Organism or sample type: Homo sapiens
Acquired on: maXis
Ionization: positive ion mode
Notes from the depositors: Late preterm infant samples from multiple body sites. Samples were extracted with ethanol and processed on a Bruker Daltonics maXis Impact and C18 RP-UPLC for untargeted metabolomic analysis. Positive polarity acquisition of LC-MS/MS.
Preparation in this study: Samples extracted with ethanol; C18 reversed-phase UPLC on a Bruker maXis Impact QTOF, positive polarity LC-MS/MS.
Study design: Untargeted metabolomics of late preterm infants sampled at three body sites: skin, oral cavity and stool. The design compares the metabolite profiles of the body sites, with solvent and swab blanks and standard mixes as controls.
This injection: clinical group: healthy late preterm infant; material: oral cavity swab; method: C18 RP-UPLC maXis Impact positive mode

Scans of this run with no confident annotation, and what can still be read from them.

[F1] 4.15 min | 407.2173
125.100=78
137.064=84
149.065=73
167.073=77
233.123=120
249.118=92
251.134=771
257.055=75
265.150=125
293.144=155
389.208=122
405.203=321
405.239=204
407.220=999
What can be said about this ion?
Formula candidates: C22H29F2N2O3+ 0.64. The first would be C22H28F2N2O3 as [M+H]+. Under C22H29F2N2O3+: assigned ions: 389.208 C22H27F2N2O2+, 265.150 C15H19F2N2+, 251.134 C14H17F2N2+. Mass differences fit H2O to 389.208.

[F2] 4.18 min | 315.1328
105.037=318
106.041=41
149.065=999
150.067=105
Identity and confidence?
Tentative composition C16H24ClO4+. This ion alone may not settle the call. Much of the strong signal is not assigned to this ion.

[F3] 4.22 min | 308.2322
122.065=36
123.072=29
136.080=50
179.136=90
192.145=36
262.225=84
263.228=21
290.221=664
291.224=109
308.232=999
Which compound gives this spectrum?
Formula candidates: C17H30N3O2+ 0.48. Mass differences fit H2O to 290.221, CH2O2 to 262.225.

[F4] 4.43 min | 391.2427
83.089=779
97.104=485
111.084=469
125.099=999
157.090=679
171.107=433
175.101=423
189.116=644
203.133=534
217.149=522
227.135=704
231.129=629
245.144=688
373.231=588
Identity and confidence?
Mass differences fit H2O to 373.231.

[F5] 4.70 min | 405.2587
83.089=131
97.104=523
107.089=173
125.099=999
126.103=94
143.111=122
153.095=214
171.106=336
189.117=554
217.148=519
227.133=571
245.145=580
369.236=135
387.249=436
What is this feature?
Mass differences fit H2O to 387.249, 2 H2O to 369.236.

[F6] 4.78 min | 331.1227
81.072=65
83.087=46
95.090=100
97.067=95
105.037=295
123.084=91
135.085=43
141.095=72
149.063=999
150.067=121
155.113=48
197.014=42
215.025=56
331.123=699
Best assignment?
Small ions: 97.067 C6H9O+, 81.072 C6H9+.

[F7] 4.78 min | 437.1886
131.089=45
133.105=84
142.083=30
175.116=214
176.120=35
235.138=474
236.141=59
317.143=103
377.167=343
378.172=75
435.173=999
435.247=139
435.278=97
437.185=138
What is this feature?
Formula candidates: C25H29N2O3S+ 0.09. Mass differences fit C2H4O2 to 377.167.

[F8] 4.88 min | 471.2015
125.099=73
227.064=205
227.134=132
233.083=83 (C13H13O4+)
245.075=859
245.144=109
261.115=268 (C15H17O4+)
263.087=999 (C12H16NaO5+)
264.089=98
283.089=93
301.103=737 (C15H18NaO5+)
302.106=94
319.113=333 (C15H20NaO6+)
471.201=914 (C24H32NaO8+ (precursor))
What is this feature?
C24H32NaO8+; most likely C24H32O8 as [M+Na]+. No structure assigned. This scan alone may not settle the call.

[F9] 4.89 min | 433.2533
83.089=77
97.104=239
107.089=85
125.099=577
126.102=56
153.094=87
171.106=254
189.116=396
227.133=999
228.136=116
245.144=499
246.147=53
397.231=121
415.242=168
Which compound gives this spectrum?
Mass differences fit H2O to 415.242, 2 H2O to 397.231.

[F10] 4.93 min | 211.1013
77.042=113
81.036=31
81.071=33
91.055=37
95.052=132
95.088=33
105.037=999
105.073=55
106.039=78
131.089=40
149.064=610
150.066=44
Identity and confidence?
Formula candidates: C8H19O4S+ 0.28.

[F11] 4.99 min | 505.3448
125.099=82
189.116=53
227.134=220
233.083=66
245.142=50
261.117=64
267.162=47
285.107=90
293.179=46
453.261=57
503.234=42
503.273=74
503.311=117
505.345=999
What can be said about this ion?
Not annotated.

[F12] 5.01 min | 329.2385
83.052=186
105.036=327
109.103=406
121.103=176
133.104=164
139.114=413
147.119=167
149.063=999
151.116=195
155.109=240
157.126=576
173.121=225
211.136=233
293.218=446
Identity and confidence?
Mass differences fit 2 H2O to 293.218. Small ions: 109.103 C8H13+.

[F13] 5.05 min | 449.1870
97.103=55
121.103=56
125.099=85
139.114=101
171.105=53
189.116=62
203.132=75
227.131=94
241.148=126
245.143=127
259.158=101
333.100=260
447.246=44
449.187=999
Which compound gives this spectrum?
Small ions: 139.114 C9H15O+, 97.103 C7H13+.

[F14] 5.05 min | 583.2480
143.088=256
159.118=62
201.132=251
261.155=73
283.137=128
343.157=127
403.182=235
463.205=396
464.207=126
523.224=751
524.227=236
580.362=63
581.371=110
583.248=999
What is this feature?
Mass differences fit C2H4O2 to 523.224, C6H12O6 to 403.182.

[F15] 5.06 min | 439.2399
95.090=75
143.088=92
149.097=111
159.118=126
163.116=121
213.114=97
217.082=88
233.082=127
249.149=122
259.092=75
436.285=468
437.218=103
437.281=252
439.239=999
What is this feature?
Not annotated.

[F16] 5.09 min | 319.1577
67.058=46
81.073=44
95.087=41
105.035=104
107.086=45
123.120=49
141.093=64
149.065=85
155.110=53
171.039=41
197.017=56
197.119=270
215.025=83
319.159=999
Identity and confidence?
Small ions: 171.039 C6H7N2O4+, 141.093 C8H13O2+, 107.086 C8H11+, 95.087 C7H11+.

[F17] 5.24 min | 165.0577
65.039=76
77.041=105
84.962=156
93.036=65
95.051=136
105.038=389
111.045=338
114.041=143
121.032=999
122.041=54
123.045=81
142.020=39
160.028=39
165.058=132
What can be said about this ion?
Formula candidates: C6H13O3S+ 0.73. The first would be C6H12O3S as [M+H]+. Under C6H13O3S+: peaks explained: 121.032 C4H9O2S+, 111.045 C6H7O2+, 105.038 C4H9OS+, 95.051 C6H7O+, 77.041 C3H9S+, 65.039 C5H5+. Mass differences fit C2H4O2 to 105.038.

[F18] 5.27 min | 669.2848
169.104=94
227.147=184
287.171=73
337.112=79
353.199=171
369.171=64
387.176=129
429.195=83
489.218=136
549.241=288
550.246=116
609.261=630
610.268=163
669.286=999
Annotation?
Mass differences fit C2H4O2 to 609.261, C6H12O6 to 489.218.

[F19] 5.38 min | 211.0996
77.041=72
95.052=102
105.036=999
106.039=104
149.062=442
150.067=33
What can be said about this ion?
Formula candidates: C8H19O4S+ 0.19.

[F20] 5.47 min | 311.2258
91.056=196
95.052=123
95.089=113
105.036=413 (C7H5O+)
105.072=198 (C8H9+)
109.102=124 (C8H13+)
119.052=135
119.086=110 (C9H11+)
123.082=128 (C8H11O+)
131.089=130
147.047=220
149.062=999 (C9H9O2+)
223.097=122
275.208=111
Best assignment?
Composition C18H31O4+; not identified further. This scan alone may not settle the call.

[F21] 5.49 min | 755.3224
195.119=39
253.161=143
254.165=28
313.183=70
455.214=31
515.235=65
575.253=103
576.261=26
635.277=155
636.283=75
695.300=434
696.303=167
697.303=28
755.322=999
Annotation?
Mass differences fit C2H4O2 to 695.300, C6H12O6 to 575.253.

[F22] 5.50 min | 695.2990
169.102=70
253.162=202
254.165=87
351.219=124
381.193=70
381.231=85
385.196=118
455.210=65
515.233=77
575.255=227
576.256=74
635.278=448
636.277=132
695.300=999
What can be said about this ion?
Formula candidates: C28H47N4O16+ 0.12. Mass differences fit C2H4O2 to 635.278, C6H12O6 to 515.233.

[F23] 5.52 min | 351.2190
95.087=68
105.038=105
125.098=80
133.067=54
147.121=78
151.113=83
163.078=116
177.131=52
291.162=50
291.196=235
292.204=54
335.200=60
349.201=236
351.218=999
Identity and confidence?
Tentative composition C20H31O5+.

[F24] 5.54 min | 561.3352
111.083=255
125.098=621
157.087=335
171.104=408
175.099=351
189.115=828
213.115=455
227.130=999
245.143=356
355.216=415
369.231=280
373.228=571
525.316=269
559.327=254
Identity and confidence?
Mass differences fit 2 H2O to 525.316. Small ions: 125.098 C8H13O+, 111.083 C7H11O+.

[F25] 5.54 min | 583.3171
125.099=63
189.114=44 (C9H17O4+)
211.095=67
227.132=91
267.163=42 (C15H23O4+)
343.154=55
373.230=54
395.211=197 (C21H31O7+)
409.225=61 (C22H33O7+)
423.205=44 (C20H32NaO8+)
580.363=43
581.306=131
581.338=164
583.317=999
What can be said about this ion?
Tentative composition C28H48NaO11+. This scan alone may not settle the call.

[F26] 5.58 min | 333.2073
83.089=60
95.051=47 (C6H7O+)
95.088=62
105.035=471 (C7H5O+)
107.087=106 (C8H11+)
109.101=56 (C8H13+)
123.119=45
149.061=999 (C9H9O2+)
150.063=87
157.090=51
215.025=72
245.074=63
263.085=92
333.203=65 (C20H29O4+ (precursor))
Which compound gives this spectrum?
Tentative composition C20H29O4+. This scan alone may not settle the call.

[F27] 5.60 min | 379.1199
95.082=30
105.034=52 (C7H5O+)
121.103=28 (C9H13+)
123.116=31
133.103=41 (C10H13+)
145.102=30 (C11H13+)
147.121=28
149.060=110 (C9H9O2+)
197.134=31 (C15H17+)
215.133=55
245.077=34 (C12H14NaO4+)
267.056=45
377.232=98
379.120=999
Which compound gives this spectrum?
Tentative composition C20H20NaO6+. This scan alone may not settle the call.

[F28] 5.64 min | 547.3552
97.102=281 (C7H13+)
125.097=451 (C8H13O+)
171.102=216 (C9H15O3+)
189.114=336 (C9H17O4+)
227.131=308 (C12H19O4+)
233.082=340 (C13H13O4+)
245.140=182 (C12H21O5+)
261.106=179
335.222=211
337.107=999
338.113=245
387.242=201 (C20H35O7+)
545.285=287
545.354=515
Which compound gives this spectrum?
Tentative composition C28H51O10+. This scan alone may not settle the call.

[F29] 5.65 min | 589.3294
125.097=348 (C8H13O+)
153.093=168 (C9H13O2+)
157.088=195 (C8H13O3+)
171.103=263 (C9H15O3+)
175.099=166
189.115=478
213.114=426 (C11H17O4+)
227.131=999 (C12H19O4+)
383.211=388 (C20H31O7+)
397.227=288 (C21H33O7+)
401.222=523 (C20H33O8+)
415.238=205
553.309=159
571.321=168
Best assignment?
Tentative composition C29H49O12+. This ion alone may not settle the call.
